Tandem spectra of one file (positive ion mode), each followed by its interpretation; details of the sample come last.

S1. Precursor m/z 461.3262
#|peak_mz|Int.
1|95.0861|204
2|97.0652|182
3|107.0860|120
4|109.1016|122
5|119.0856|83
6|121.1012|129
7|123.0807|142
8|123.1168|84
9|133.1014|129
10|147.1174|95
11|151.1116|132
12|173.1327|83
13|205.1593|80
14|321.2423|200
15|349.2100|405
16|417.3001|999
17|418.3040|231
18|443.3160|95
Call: Fragments with one fitting formula: 173.1327 C13H17+, 109.1016 C8H13+, 107.0860 C8H11+, 97.0652 C6H9O+, 95.0861 C7H11+. No formula scored well. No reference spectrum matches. Eluted at 5.0 min.

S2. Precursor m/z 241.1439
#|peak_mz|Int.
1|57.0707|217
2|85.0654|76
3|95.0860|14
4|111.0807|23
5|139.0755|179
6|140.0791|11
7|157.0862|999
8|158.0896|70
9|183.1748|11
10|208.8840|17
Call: Fragments with one fitting formula: 85.0654 C5H9O+, 57.0707 C4H9+. No formula scored well. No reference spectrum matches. Eluted at 4.4 min.

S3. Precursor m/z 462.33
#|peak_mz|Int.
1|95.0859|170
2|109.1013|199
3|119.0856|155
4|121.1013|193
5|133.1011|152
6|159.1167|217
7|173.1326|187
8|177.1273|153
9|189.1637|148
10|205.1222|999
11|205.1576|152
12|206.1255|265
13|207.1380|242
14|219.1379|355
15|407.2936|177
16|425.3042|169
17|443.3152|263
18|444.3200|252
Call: C28H45O5+; most likely C28H44O5 as [M+H]+. No structure assigned. The selected precursor is its M+1 isotope peak. Estimated probability 0.73. Eluted at 4.2 min.

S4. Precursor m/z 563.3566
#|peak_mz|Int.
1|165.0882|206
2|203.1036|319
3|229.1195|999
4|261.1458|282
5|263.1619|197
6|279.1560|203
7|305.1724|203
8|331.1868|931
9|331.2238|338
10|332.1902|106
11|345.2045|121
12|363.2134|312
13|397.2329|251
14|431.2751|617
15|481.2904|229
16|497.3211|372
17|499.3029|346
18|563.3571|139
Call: No formula scored well. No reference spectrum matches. Eluted at 5.2 min.

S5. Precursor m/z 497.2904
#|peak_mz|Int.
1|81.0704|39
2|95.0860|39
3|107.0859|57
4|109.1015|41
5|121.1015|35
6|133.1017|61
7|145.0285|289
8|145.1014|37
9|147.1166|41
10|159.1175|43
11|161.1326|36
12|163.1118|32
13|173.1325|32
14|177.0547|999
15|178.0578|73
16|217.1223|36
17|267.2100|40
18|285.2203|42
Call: Fragments with one fitting formula: 107.0859 C8H11+. No formula scored well. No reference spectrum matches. Eluted at 5.6 min.

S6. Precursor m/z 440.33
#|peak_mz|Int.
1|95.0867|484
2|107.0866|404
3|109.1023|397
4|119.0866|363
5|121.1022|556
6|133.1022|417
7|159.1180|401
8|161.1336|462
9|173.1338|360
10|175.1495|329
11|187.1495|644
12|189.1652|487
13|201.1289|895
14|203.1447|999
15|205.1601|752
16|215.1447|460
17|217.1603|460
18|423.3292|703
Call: Fragments with one fitting formula: 161.1336 C12H17+, 119.0866 C9H11+, 109.1023 C8H13+, 107.0866 C8H11+, 95.0867 C7H11+. No formula scored well. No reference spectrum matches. Eluted at 4.6 min.

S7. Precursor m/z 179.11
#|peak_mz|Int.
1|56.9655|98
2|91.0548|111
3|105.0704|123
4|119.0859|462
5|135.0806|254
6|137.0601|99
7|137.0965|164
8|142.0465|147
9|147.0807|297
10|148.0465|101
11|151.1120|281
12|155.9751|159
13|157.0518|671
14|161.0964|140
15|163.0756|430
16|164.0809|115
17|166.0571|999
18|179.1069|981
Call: No formula scored well. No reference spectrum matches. Eluted at 5.3 min.

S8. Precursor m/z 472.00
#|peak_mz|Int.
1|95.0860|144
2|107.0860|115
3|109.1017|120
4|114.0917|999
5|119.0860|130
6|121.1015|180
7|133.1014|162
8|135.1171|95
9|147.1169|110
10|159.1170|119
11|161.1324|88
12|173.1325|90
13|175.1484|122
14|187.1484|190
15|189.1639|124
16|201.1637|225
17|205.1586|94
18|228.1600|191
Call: Fragments with one fitting formula: 119.0860 C9H11+, 114.0917 C6H12NO+, 109.1017 C8H13+, 107.0860 C8H11+, 95.0860 C7H11+. No formula scored well. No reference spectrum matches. Eluted at 4.4 min.

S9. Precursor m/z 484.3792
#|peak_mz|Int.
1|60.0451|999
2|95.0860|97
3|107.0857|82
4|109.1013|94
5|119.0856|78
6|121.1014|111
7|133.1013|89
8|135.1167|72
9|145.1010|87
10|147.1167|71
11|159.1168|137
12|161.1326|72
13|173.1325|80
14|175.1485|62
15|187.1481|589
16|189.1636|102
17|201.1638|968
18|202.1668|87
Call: Fragments with one fitting formula: 173.1325 C13H17+, 109.1013 C8H13+, 107.0857 C8H11+, 95.0860 C7H11+, 60.0451 C2H6NO+. No formula scored well. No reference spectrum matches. Eluted at 5.6 min.

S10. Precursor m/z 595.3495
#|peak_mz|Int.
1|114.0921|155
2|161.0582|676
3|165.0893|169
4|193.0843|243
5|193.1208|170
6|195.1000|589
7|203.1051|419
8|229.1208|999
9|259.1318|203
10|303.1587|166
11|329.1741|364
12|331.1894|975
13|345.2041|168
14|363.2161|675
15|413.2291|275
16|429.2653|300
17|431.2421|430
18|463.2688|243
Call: Fragments with one fitting formula: 114.0921 C6H12NO+. No formula scored well. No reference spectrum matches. Eluted at 4.3 min.

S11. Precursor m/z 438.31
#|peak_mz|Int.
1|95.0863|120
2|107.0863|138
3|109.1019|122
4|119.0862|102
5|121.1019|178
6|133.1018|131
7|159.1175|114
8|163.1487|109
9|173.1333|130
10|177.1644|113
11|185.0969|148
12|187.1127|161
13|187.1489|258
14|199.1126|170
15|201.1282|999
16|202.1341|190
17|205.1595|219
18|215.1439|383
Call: Fragments with one fitting formula: 173.1333 C13H17+, 163.1487 C12H19+, 109.1019 C8H13+, 107.0863 C8H11+, 95.0863 C7H11+. No formula scored well. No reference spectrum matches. Eluted at 4.6 min.

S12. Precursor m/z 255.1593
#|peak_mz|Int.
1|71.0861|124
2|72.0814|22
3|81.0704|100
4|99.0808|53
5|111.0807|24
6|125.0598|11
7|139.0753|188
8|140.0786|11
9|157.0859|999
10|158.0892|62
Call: Fragments with one fitting formula: 99.0808 C6H11O+, 81.0704 C6H9+, 71.0861 C5H11+. No formula scored well. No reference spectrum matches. Eluted at 4.8 min.

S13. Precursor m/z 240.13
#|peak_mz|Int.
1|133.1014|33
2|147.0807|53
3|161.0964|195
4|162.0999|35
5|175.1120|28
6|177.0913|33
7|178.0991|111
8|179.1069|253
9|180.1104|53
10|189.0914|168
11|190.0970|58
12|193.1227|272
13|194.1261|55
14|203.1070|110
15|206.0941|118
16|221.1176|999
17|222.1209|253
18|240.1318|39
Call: C13H19O4+; most likely C13H18O4 as [M+H]+. No structure assigned. The selected precursor is its M+1 isotope peak. Estimated probability 0.88. Eluted at 5.3 min.

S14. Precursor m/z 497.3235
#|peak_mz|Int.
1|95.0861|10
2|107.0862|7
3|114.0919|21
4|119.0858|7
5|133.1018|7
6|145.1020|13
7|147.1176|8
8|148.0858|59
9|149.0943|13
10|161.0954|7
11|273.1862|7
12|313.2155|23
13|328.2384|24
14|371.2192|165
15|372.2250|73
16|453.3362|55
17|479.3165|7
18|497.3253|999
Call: Fragments with one fitting formula: 114.0919 C6H12NO+, 95.0861 C7H11+. No formula scored well. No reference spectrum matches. Eluted at 5.0 min.

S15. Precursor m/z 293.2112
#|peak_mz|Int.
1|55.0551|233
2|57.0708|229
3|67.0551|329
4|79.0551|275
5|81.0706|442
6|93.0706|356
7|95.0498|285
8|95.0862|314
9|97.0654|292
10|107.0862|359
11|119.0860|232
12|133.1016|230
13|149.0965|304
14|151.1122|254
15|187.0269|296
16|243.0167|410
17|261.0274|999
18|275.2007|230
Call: Fragments with one fitting formula: 107.0862 C8H11+, 95.0862 C7H11+, 93.0706 C7H9+, 81.0706 C6H9+, 67.0551 C5H7+. No formula scored well. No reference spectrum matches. Eluted at 5.6 min.

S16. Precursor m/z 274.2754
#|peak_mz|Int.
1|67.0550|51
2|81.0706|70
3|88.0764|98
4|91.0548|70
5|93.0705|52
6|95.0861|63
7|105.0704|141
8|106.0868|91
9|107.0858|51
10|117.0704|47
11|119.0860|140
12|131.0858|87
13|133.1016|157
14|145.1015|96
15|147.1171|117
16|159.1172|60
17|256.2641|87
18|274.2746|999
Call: Fragments with one fitting formula: 106.0868 C4H12NO2+, 88.0764 C4H10NO+, 67.0550 C5H7+. No formula scored well. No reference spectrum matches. Eluted at 4.3 min.

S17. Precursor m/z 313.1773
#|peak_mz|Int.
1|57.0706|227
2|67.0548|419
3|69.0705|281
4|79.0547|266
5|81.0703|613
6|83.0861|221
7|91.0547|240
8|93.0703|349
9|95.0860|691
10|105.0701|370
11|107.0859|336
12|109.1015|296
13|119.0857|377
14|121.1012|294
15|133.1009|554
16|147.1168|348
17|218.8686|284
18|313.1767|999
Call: Fragments with one fitting formula: 119.0857 C9H11+, 105.0701 C8H9+, 95.0860 C7H11+, 81.0703 C6H9+, 67.0548 C5H7+. No formula scored well. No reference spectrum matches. Eluted at 4.8 min.

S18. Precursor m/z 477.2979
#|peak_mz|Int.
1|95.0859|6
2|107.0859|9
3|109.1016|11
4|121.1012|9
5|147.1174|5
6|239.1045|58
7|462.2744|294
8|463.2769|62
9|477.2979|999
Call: No formula scored well. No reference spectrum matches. Eluted at 4.4 min.

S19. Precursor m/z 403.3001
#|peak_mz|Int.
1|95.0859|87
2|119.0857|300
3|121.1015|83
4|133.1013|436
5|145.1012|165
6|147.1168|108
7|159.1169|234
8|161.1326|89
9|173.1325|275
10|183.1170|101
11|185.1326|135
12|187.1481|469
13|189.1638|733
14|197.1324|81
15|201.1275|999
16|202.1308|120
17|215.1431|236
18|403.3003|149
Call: Fragments with one fitting formula: 173.1325 C13H17+, 161.1326 C12H17+, 119.0857 C9H11+, 95.0859 C7H11+. No formula scored well. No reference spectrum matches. Eluted at 4.4 min.

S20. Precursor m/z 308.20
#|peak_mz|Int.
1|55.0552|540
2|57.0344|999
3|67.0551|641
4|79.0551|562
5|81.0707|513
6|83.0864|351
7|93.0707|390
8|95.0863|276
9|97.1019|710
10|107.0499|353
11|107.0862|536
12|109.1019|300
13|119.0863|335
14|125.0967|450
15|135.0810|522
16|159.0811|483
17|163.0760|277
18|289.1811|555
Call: Fragments with one fitting formula: 97.1019 C7H13+, 79.0551 C6H7+, 67.0551 C5H7+, 57.0344 C3H5O+, 55.0552 C4H7+. No formula scored well. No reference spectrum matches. Eluted at 4.3 min.

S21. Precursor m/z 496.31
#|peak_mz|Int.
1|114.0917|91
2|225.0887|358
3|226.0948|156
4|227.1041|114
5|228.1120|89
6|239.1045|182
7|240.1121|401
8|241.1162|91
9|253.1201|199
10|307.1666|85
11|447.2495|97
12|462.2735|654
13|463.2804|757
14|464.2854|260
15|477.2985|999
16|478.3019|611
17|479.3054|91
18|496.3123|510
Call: Fragments with one fitting formula: 114.0917 C6H12NO+. No formula scored well. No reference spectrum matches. Eluted at 4.4 min.

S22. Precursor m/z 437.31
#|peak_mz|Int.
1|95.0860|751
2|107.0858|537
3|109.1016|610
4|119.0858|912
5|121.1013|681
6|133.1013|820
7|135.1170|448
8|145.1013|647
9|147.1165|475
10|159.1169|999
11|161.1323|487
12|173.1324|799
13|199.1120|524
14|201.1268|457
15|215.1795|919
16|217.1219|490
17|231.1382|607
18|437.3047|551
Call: Fragments with one fitting formula: 173.1324 C13H17+, 119.0858 C9H11+, 109.1016 C8H13+, 107.0858 C8H11+, 95.0860 C7H11+. No formula scored well. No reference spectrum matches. Eluted at 4.5 min.

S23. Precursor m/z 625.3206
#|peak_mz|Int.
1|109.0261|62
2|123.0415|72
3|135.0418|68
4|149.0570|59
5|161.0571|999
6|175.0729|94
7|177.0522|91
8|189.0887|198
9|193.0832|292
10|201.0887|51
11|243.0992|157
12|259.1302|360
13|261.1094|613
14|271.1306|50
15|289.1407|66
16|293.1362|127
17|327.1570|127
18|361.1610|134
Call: No formula scored well. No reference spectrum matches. Eluted at 4.2 min.

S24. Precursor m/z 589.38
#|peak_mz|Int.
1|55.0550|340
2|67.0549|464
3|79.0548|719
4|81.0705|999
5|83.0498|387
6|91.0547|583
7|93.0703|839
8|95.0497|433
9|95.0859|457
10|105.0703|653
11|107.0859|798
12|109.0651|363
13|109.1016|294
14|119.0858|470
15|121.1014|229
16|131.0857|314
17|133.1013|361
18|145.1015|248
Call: Best ion formula, uncertain: C30H54NO10+. The selected precursor is its M+1 isotope peak. Estimated probability 0.72. Eluted at 4.9 min.

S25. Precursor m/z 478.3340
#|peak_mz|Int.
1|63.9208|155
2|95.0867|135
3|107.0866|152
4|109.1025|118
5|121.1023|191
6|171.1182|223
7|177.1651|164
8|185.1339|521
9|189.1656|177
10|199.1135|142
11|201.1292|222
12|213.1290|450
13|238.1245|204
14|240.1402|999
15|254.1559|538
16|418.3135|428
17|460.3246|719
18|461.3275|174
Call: Fragments with one fitting formula: 171.1182 C13H15+, 107.0866 C8H11+, 95.0867 C7H11+. No formula scored well. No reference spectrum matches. Eluted at 4.6 min.

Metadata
Organism: Euphorbiaceae
Mass spectrometer: Q-Exactive Plus
Preparation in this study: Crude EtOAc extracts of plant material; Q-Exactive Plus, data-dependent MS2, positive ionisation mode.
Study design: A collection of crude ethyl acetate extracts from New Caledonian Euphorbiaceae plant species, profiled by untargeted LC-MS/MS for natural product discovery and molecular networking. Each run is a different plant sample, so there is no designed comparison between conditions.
Extract: ethyl acetate
Material: plant crude extract
Setting: New Caledonia
Method: Q-Exactive Plus, ddMS2, positive mode
Title: New Caledonian Euphorbiaceae part1
